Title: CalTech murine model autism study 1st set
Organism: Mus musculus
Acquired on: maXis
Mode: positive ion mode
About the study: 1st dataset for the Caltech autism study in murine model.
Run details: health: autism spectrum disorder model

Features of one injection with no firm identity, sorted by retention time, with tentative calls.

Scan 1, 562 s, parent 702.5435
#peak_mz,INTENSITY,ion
184.0732,100,C5H15NO4P+
239.2369,4,C16H31O+
266.2864,6,
313.2692,19,
314.2794,5,
339.2892,13,C21H39O3+
364.2624,5,C25H34NO+
391.2830,4,
561.5229,4,C37H69O3+
562.5309,4,C33H73NO3P+
-> Best ion formula, uncertain: C39H77NO7P+. Likely class: Glycerophospholipids. Estimated probability 0.82.

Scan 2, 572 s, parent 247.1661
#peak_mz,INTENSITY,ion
124.0866,100,C6H10N3+
156.0876,14,
163.9613,7,
170.0047,6,
174.1162,15,
188.9912,5,
206.1367,8,
-> Best ion formula, uncertain: C12H19N6+. This scan alone may not settle the call. Estimated probability 0.72.

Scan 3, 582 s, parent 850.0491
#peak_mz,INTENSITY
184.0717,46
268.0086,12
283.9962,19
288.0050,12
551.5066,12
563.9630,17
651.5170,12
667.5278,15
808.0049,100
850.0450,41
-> No confident formula. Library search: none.

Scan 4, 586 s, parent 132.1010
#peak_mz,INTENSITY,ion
86.0960,100,C5H12N+ (loss of CH2O2)
87.0997,14,
88.9919,8,
97.0076,8,
100.0142,6,
111.0196,7,
116.9716,7,
120.0269,6,
121.9648,10,
132.1013,21,precursor
-> Likely formula C6H13NO2 ([M+H]+, ion C6H14NO2+). Likely class: Carboxylic acids and derivatives. This scan alone may not settle the call. Estimated probability 0.88.
Possible structures for C6H13NO2 [M+H]+ (probability): Leucine, CC(C)CC(N)C(=O)O: 41% | Isoleucine, CCC(C)C(N)C(=O)O: 3% | something else: 56%

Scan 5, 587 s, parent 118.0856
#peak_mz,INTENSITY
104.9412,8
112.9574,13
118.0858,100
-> Best ion formula, uncertain: C5H12NO2+. This scan alone may not settle the call.

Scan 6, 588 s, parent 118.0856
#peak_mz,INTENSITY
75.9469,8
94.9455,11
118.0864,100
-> The ion is C5H12NO2+. This scan alone may not settle the call.

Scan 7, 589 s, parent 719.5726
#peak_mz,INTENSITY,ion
101.0707,4,C4H9N2O+
184.0730,100,C5H15NO4P+
185.0748,7,
577.5163,6,C37H69O4+
683.2275,10,
719.5689,23,precursor
-> Likely formula C39H79N2O7P ([M+H]+, ion C39H80N2O7P+). Estimated probability 0.89.

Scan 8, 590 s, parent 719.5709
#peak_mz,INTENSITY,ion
101.0703,5,C4H9N2O+
184.0726,100,C5H15NO4P+
185.0748,11,
577.5195,11,
683.2352,17,
719.5636,31,precursor
-> Likely formula C39H79N2O7P ([M+H]+, ion C39H80N2O7P+). Estimated probability 0.86.

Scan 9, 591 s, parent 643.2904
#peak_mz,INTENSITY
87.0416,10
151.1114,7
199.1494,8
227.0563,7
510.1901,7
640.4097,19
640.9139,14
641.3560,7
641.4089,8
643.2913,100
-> The ion is C33H50NaO7P2+. This ion alone may not settle the call.

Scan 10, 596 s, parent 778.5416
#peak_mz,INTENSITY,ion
146.9813,36,
184.0727,100,C5H15NO4P+
185.0757,6,
478.3286,9,C24H49NO6P+
577.5173,11,C37H69O4+
599.5024,22,C39H67O4+
600.5064,8,
723.4952,29,C41H72O8P+ (loss of C3H5N)
775.5424,8,
778.5342,38,precursor
-> Likely formula C44H76NO8P ([M+H]+, ion C44H77NO8P+). Likely class: Glycerophospholipids. Estimated probability 0.90.

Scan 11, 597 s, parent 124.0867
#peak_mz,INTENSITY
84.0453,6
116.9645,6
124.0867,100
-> Best ion formula, uncertain: C6H10N3+. This scan alone may not settle the call.

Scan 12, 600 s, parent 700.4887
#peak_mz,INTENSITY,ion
146.9817,36,C2H5NaO4P+
184.0737,27,
313.2775,4,
413.2074,5,
495.4358,14,C29H60NaO4+
517.4259,17,C33H57O4+
518.4333,7,
641.4149,20,C33H63NaO8P+ (loss of C3H9N)
642.4219,12,
700.4900,100,precursor
-> Likely the lipid PC 28:0 (C36H72NO8P, [M+Na]+). Estimated probability 0.74.

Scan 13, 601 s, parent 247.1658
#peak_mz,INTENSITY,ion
124.0863,100,C6H10N3+
125.0903,7,
138.9815,8,
172.0935,13,
173.0206,7,
245.1331,5,
247.1676,43,precursor
-> The ion is C12H19N6+. This scan alone may not settle the call. Estimated probability 0.96.

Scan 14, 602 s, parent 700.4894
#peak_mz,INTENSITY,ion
86.0950,14,
146.9810,57,C2H5NaO4P+
184.0733,31,
313.2724,8,C19H37O3+
495.4404,26,C31H59O4+
517.4214,23,
641.4158,21,C33H63NaO8P+ (loss of C3H9N)
642.4169,8,
698.4578,10,
700.4905,100,precursor
-> Likely the lipid PC 28:0 (C36H72NO8P, [M+Na]+). Estimated probability 0.72.

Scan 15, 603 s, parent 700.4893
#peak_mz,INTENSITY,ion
146.9815,43,C2H5NaO4P+
184.0715,29,C9H12O4+•
495.4411,17,C31H59O4+
517.4236,20,C33H57O4+
518.4236,6,
641.4206,25,
642.4125,7,
698.4505,10,
698.9496,10,
700.4886,100,precursor
-> Likely the lipid PC 28:0 (C36H72NO8P, [M+Na]+). This scan alone may not settle the call. Estimated probability 0.82.

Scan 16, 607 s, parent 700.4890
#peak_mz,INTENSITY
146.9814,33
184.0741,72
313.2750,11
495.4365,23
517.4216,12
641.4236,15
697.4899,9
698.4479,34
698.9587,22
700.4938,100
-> No confident formula. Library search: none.

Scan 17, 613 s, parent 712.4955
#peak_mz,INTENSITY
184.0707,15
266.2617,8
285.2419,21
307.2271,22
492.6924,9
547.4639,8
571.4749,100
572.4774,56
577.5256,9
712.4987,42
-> Neutral losses: C2H8NO4P to 571.4749. No confident formula. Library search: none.

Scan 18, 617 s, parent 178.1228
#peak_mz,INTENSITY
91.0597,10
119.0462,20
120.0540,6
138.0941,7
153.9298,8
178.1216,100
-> The ion is C11H16NO+. This scan alone may not settle the call.

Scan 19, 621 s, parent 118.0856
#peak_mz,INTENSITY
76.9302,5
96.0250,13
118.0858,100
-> The ion is C5H12NO2+. This scan alone may not settle the call.

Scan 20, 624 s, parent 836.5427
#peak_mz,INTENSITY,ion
184.0729,77,C5H15NO4P+
398.2692,7,C25H36NO3+
649.5260,8,
651.5369,100,
652.5395,34,
653.5462,10,C43H73O4+
655.5682,12,
832.5822,8,
833.5925,9,
836.5464,29,precursor
-> The ion is C46H79NO10P+. Likely class: Glycerophospholipids. Estimated probability 0.98.

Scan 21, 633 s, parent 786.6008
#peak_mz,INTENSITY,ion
146.9814,8,
184.0724,100,C5H15NO4P+
185.0767,10,
577.5247,4,
724.4980,5,
782.5672,16,
783.5680,20,
784.5706,7,
786.6000,23,precursor
-> Best ion formula, uncertain: C44H85NO8P+. Likely class: Glycerophospholipids. This scan alone may not settle the call. Estimated probability 0.89.

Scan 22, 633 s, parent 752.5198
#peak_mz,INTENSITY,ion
146.9810,62,
184.0730,89,C5H15NO4P+
547.4717,13,C35H63O4+
569.4550,41,C37H61O4+
570.4604,9,
573.4907,11,C40H63NO+•
693.4486,28,C39H66O8P+ (loss of C3H9N)
694.4520,16,C39H67O8P+•
697.4830,12,C42H68NO5P+•
752.5196,100,precursor
-> Best ion formula, uncertain: C42H75NO8P+. Estimated probability 0.50.

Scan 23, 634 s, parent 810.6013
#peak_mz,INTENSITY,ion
146.9819,6,
184.0727,100,C5H15NO4P+
808.5903,6,
810.6003,32,precursor
-> Likely formula C46H84NO8P ([M+H]+, ion C46H85NO8P+). Likely class: Glycerophospholipids. This scan alone may not settle the call. Estimated probability 0.91.

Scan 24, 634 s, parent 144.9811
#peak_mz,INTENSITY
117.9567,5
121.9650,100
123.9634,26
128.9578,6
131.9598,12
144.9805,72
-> Likely inorganic or metal-containing ion. Estimated probability 0.80.

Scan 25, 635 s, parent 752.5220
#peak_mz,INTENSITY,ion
146.9819,35,
184.0731,59,C5H15NO4P+
185.0793,9,
547.4670,9,
548.4740,6,
569.4548,27,
570.4554,8,
693.4459,28,C39H66O8P+ (loss of C3H9N)
694.4504,13,
752.5181,100,precursor
-> Best ion formula, uncertain: C42H75NO8P+. Estimated probability 0.50.

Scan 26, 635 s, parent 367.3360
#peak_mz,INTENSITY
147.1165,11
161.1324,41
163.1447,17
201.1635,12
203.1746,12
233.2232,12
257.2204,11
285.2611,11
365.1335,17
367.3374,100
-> Small ions: 161.1324 C12H17+, 147.1165 C11H15+. No confident formula. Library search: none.

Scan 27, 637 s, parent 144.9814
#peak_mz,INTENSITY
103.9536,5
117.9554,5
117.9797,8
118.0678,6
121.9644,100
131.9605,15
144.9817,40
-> Likely inorganic or metal-containing ion. Estimated probability 0.80.

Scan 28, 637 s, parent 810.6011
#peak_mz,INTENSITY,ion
184.0730,100,C5H15NO4P+
185.0786,5,
807.5778,4,
808.5905,12,
810.6000,21,precursor
-> Likely formula C46H84NO8P ([M+H]+, ion C46H85NO8P+). Likely class: Glycerophospholipids. This scan alone may not settle the call. Estimated probability 0.90.

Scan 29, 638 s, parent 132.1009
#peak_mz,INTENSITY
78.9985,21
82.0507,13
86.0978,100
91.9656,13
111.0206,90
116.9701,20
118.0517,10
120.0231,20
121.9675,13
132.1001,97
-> The ion is C6H14NO2+.

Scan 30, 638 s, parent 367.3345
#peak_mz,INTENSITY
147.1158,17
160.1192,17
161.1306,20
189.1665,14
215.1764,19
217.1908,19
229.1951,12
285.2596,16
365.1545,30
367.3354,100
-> Best ion formula, uncertain: C27H43+. This scan alone may not settle the call.
